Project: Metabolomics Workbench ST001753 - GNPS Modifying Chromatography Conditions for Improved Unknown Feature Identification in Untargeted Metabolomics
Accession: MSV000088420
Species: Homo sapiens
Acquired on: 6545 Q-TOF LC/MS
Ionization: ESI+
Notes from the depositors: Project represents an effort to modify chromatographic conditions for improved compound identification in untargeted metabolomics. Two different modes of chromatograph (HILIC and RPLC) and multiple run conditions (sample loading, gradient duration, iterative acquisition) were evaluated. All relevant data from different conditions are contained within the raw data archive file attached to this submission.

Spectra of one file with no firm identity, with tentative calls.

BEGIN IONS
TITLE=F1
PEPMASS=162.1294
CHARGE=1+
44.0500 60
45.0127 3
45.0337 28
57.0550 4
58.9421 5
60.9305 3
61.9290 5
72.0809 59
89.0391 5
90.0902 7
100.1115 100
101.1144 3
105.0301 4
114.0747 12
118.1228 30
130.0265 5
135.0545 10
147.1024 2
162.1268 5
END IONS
By mass alone: 100.1115 C6H14N+, 89.0391 C7H5+, 72.0809 C4H10N+, 44.0500 C2H6N+. No confident formula. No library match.

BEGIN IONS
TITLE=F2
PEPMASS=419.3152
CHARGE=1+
43.0546 16 C3H7+
55.0532 4
57.0346 9
57.0697 62 C4H9+
71.0857 100 C5H11+
85.1012 37 C6H13+
86.1036 9
108.0444 14
122.8883 4
127.1467 5
147.9857 3
149.0225 74 C8H5O3+
150.0304 8
167.0338 12 C8H7O4+
171.0917 1
201.0728 3
224.1318 3
280.8150 2
283.9344 4
284.8102 2
301.2928 1
309.0336 4
311.8037 7
311.8348 3
312.8074 2
338.8289 5
354.8078 3
374.2162 2
401.3629 2
END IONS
[M+H]+ of C26H42O4; a weak lead is Diisononyl phthalate, CC(C)CCCCCCOC(=O)c1ccccc1C(=O)OCCCCCCC(C)C or something close to it. Confidence 0.67.
Candidates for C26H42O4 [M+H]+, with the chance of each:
Diisononyl phthalate, CC(C)CCCCCCOC(=O)c1ccccc1C(=O)OCCCCCCC(C)C (67%)
Bis(3,5,5-trimethylhexyl) phthalate, CC(CCOC(=O)c1ccccc1C(=O)OCCC(C)CC(C)(C)C)CC(C)(C)C (8%)
not listed (25%)

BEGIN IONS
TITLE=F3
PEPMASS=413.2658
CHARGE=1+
60.0435 12
60.0756 1
64.9780 1
65.0671 2
83.0846 10 C6H11+
83.1042 1
133.0652 5 C9H9O+
171.0055 4
189.0153 9 C8H6NaO4+
193.8932 1
249.8033 6
251.0450 4
277.7997 4
282.1727 3
301.1411 54 C16H22NaO4+
301.2101 1
302.1427 12
307.8183 3
323.8442 3
324.9740 1
339.8410 3
345.2025 9 C19H30NaO4+ (loss of C5H8)
352.8236 2
353.8230 6
367.7968 10
367.9734 1
370.2151 5
377.2807 1
413.2629 100 precursor
END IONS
[M+Na]+ of C24H38O4; a weak lead is Diisooctyl phthalate, CC(C)CCCCCOC(=O)c1ccccc1C(=O)OCCCCCC(C)C or something close to it. Confidence 0.68.
Candidates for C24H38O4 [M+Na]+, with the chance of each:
Dioctyl Phthalate, CCCCCCCCOC(=O)c1ccccc1C(=O)OCCCCCCCC (21%)
Diisooctyl phthalate, CC(C)CCCCCOC(=O)c1ccccc1C(=O)OCCCCCC(C)C (17%)
2-O-(2-ethylhexyl) 1-O-octyl benzene-1,2-dicarboxylate, CCCCCCCCOC(=O)c1ccccc1C(=O)OCC(CC)CCCC (6%)
CCCCCCC(C)OC(=O)c1ccccc1C(=O)OC(C)CCCCCC (5%)
not listed (51%)

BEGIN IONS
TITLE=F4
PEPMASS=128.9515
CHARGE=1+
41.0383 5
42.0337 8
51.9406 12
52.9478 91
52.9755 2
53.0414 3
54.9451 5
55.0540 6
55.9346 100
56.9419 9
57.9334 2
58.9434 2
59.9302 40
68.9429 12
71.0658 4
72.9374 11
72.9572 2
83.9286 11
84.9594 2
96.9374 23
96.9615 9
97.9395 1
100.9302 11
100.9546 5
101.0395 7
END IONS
Reads as inorganic or metal-containing ion. Confidence 0.80.

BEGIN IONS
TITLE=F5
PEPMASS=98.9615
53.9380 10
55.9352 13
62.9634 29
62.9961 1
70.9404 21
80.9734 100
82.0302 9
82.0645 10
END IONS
Reads as inorganic or metal-containing ion. Confidence 0.80.

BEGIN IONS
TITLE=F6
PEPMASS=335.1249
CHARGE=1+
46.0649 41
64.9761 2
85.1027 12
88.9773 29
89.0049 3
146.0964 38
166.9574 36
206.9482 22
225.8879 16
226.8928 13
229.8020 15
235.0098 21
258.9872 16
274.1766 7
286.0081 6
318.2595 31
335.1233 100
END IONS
By mass alone: 146.0964 C10H12N+, 46.0649 C2H8N+. No confident formula. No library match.

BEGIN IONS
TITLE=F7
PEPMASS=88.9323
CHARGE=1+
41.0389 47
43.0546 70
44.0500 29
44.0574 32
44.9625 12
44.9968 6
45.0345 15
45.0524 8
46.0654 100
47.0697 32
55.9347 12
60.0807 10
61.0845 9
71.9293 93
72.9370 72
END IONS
Probably not a sample metabolite as such: iron adduct ion, FeHO2+. Confidence 0.97.

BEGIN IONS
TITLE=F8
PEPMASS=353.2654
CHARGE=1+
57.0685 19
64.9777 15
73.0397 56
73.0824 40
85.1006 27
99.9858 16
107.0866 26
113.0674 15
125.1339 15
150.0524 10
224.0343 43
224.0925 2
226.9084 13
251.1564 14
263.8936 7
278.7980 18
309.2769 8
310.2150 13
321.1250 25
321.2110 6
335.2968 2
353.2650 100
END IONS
By mass alone: 85.1006 C6H13+, 73.0397 C2H5N2O+. No confident formula. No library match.

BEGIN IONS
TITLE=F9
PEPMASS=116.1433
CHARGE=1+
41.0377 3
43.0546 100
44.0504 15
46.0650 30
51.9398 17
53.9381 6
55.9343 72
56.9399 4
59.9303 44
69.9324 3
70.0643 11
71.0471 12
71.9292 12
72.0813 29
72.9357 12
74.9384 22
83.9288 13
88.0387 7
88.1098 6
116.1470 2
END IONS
Likely formula C7H17N ([M+H]+, ion C7H18N+). Some main peaks are unassigned, so the spectrum may be mixed.

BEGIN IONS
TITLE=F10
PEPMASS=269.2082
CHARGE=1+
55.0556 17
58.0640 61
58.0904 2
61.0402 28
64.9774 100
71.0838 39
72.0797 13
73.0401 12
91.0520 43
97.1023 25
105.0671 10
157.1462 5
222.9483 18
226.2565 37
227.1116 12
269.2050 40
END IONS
By mass alone: 58.0640 C3H8N+. No confident formula. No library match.

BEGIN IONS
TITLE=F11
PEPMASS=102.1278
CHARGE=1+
41.0391 2
44.0217 2
44.0500 8 C2H6N+ (loss of C4H10)
45.0339 2
46.0289 5
46.0654 63 C2H8N+ (loss of C4H8)
57.0684 3
58.0653 100 C3H8N+ (loss of C3H8)
59.9284 2
72.0444 4
72.0813 26 C4H10N+ (loss of C2H6)
73.9377 5
74.0590 5
74.0967 53 C4H12N+ (loss of C2H4)
87.0665 2
102.1267 75 precursor
END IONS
[M+H]+ of C6H15N, probably Triethylamine, CCN(CC)CC. Confidence 0.80.
Candidates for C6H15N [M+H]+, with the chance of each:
Triethylamine, CCN(CC)CC (80%)
not listed (20%)

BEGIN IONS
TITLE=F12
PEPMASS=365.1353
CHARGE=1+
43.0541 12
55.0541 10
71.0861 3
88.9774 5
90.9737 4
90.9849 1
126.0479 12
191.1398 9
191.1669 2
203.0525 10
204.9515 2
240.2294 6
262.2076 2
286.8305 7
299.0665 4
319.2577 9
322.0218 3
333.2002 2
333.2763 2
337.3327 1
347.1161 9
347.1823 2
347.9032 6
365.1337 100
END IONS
By mass alone: 71.0861 C5H11+, 55.0541 C4H7+, 43.0541 C3H7+. No confident formula. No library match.

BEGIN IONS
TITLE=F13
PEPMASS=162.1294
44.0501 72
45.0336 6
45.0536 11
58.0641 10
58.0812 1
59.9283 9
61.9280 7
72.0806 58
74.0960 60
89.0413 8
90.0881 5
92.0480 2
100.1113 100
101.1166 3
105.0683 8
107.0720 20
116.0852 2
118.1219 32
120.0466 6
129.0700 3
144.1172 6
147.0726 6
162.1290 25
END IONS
By mass alone: 100.1113 C6H14N+, 74.0960 C4H12N+, 72.0806 C4H10N+, 58.0641 C3H8N+, 44.0501 C2H6N+. No confident formula. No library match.

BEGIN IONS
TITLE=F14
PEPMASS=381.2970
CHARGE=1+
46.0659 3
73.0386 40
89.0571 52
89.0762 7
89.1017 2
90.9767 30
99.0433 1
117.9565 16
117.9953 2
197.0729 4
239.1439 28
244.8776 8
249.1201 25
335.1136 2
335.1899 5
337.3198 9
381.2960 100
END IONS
By mass alone: 73.0386 C2H5N2O+, 46.0659 C2H8N+. No confident formula. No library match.

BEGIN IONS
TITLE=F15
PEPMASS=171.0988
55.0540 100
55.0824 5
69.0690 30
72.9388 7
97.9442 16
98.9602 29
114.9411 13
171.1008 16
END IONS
By mass alone: 69.0690 C5H9+. No confident formula. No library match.

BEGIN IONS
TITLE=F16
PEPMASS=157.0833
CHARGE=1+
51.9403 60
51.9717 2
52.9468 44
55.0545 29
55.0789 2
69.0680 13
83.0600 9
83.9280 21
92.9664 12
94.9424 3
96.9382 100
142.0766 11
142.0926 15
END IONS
Reads as inorganic or metal-containing ion. Confidence 0.80.
